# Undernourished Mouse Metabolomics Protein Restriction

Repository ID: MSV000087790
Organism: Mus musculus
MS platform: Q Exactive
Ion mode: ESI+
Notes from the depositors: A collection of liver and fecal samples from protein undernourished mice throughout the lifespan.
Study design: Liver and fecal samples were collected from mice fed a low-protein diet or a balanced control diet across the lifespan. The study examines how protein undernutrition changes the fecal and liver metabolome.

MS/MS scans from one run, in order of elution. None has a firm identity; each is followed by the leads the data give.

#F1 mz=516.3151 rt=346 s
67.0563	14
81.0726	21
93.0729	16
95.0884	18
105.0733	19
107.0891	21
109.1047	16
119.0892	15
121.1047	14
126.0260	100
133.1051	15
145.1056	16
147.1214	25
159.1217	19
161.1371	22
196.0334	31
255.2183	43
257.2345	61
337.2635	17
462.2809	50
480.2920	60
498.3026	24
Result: Losses from the precursor: H2O to 498.3026, 2 H2O to 480.2920, 3 H2O to 462.2809. Formula: undetermined. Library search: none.

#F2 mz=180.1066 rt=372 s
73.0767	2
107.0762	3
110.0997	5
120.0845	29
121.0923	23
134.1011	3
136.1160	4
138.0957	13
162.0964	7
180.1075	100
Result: Losses from the precursor: H2O to 162.0964, C2H2O to 138.0957, CO2 to 136.1160, C2H4O2 to 120.0845. Formula: undetermined. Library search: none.

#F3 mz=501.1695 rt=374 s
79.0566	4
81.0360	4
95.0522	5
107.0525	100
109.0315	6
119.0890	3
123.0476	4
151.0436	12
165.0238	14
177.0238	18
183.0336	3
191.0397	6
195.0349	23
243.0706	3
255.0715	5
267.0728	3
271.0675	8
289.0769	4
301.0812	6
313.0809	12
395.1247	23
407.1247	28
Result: Tentative formulas, best first: C25H29N2O7S+ (83% of fragment height). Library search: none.

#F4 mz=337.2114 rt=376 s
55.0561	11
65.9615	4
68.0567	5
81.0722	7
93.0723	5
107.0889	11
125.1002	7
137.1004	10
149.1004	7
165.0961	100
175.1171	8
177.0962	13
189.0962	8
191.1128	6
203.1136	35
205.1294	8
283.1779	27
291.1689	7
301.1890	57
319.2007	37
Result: Losses from the precursor: H2O to 319.2007, 2 H2O to 301.1890. Formula: undetermined. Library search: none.

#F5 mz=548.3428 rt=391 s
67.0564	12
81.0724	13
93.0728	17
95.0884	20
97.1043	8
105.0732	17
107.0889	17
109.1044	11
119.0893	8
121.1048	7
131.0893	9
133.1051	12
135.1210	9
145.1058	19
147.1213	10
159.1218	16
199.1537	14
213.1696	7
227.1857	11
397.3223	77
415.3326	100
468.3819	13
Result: Ion formula probably C27H50NO10+. The call may need more than this one scan. Much of the strong signal is not assigned to this ion.

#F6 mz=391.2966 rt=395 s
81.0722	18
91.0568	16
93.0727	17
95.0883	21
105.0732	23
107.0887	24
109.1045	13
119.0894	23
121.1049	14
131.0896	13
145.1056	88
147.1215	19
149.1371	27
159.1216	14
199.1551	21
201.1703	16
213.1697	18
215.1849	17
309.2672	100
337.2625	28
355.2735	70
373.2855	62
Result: Losses from the precursor: H2O to 373.2855, 2 H2O to 355.2735. Formula: undetermined. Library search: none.

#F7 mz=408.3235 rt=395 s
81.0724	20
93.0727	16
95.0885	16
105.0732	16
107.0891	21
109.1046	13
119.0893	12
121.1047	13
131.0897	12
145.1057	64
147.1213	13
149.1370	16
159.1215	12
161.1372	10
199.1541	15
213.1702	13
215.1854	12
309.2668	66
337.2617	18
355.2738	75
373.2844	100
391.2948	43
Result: Tentative formulas, best first: C23H42N3O3+ (38% of fragment height). If right, neutral C23H41N3O3, [M+H]+. If C23H42N3O3+: assigned ions: 391.2948 C23H39N2O3+, 373.2844 C23H37N2O2+, 355.2738 C23H35N2O+. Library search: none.

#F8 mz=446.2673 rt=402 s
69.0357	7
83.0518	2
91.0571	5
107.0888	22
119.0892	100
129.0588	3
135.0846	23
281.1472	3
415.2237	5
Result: Ion formula probably C24H41KNO4+. This ion alone may not settle the call. Much of the strong signal is not assigned to this ion.

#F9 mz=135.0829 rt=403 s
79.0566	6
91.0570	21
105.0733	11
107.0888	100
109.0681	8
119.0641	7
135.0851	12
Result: Losses from the precursor: CO to 107.0888, CH2O to 105.0733. Formula: undetermined. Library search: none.

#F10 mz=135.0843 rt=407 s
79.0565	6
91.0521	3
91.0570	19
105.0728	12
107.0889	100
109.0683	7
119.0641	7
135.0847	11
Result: Losses from the precursor: CO to 107.0889, CH2O to 105.0728. Formula: undetermined. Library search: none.

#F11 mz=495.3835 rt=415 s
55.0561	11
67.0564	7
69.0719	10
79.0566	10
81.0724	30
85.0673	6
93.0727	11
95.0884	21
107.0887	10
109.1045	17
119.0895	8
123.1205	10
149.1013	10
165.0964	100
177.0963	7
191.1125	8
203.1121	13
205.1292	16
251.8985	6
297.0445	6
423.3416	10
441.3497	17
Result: Ion formula probably C33H51O3+. Much of the strong signal is not assigned to this ion.

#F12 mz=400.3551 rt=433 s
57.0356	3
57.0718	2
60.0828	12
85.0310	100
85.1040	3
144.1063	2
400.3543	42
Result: Ion formula C25H47NNaO+; adduct and structure open. This ion alone may not settle the call. Much of the strong signal is not assigned to this ion.

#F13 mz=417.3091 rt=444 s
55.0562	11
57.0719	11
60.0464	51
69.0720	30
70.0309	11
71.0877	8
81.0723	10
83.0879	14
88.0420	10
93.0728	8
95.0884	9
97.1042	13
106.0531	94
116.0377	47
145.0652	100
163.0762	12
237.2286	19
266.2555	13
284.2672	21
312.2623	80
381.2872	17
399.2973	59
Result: Losses from the precursor: H2O to 399.2973, 2 H2O to 381.2872. Formula: undetermined. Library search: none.

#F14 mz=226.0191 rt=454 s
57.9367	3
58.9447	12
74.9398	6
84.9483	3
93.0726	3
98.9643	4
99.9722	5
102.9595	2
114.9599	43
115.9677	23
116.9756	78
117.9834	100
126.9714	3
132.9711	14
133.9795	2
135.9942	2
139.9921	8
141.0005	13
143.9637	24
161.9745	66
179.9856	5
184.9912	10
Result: Reads as inorganic or metal-containing ion. (p = 0.80)

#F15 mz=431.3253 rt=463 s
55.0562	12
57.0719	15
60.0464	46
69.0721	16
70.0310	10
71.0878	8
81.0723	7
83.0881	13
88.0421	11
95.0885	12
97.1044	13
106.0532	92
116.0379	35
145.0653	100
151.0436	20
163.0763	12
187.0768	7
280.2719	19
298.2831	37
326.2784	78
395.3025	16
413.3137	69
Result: Losses from the precursor: H2O to 413.3137, 2 H2O to 395.3025. Formula: undetermined. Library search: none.

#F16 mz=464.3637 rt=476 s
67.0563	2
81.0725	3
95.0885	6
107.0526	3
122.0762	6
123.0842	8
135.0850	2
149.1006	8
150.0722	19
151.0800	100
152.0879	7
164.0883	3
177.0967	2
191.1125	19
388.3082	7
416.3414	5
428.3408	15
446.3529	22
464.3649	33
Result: Losses from the precursor: H2O to 446.3529, 2 H2O to 428.3408. Formula: undetermined. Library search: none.

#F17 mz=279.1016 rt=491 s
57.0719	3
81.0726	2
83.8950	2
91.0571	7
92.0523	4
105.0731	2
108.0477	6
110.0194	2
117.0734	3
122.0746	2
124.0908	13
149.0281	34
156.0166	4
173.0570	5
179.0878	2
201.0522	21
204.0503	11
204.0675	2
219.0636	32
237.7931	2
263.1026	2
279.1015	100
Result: Ion formula probably C10H19N2O5S+. The call may need more than this one scan.

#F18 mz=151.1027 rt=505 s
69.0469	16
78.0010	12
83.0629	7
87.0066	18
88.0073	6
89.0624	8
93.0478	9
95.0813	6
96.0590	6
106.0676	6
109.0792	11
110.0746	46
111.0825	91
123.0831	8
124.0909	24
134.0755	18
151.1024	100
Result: Losses from the precursor: NH3 to 134.0755, HCN to 124.0909. Formula: undetermined. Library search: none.

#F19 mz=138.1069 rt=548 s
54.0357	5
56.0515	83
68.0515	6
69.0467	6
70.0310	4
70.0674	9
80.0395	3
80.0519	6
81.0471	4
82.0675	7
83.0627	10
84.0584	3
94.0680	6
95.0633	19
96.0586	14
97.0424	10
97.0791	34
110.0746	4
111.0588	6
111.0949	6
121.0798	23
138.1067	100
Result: Losses from the precursor: NH3 to 121.0798, C3H6 to 96.0586. Formula: undetermined. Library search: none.

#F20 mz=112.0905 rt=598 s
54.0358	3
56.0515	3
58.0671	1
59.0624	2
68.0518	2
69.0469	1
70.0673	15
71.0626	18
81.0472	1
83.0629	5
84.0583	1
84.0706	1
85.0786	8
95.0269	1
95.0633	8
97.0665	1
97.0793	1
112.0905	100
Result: Losses from the precursor: NH3 to 95.0633, HCN to 85.0786. Formula: undetermined. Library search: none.
